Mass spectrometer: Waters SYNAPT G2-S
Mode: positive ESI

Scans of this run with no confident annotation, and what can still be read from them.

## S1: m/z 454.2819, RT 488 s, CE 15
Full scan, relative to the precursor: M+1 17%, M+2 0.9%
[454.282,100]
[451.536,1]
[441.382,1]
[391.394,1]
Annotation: Reads as multiply charged ion. Another ion of the same compound would help confirm this.

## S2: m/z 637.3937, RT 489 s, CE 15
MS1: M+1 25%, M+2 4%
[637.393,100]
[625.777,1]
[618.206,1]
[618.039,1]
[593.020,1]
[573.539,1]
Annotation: Reads as multiply charged ion. Another ion of the same compound would help confirm this.

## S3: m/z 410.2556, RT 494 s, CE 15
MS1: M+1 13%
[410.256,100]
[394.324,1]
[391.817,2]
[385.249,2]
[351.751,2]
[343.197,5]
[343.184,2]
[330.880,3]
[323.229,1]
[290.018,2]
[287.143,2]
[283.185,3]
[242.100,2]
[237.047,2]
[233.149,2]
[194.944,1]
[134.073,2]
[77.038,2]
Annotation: No confident match or formula.

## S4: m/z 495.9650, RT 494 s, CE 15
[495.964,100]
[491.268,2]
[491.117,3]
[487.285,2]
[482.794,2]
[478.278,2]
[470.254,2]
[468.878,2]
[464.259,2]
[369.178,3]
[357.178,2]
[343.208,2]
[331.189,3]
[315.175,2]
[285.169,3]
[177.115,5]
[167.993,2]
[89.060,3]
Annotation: Reads as multiply charged ion. Another ion of the same compound would help confirm this. The spectrum may be mixed.

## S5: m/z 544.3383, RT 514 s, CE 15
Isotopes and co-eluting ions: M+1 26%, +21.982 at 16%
[544.340,7] C28H51NO7P+ precursor
[505.230,7]
[185.077,6]
[184.074,100] C5H15NO4P+
[125.000,9] C2H6O4P+
[86.097,10] C5H12N+
Annotation: A weak lead: LPC 20:4, C28H50NO7P, [M+H]+.

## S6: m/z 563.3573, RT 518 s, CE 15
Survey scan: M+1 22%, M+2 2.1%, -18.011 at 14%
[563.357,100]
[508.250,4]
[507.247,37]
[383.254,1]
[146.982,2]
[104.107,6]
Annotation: Reads as multiply charged ion. Another ion of the same compound would help confirm this.

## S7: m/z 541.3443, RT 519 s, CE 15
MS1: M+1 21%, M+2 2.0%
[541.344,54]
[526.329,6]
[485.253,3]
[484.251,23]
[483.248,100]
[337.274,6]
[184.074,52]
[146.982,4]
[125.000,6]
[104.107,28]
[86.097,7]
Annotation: Unassigned.

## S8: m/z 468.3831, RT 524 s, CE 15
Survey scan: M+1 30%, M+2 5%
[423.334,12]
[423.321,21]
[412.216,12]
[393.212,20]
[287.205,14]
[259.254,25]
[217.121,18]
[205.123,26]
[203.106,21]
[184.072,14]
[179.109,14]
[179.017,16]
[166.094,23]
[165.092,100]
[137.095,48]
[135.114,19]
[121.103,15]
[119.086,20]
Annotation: Unassigned.
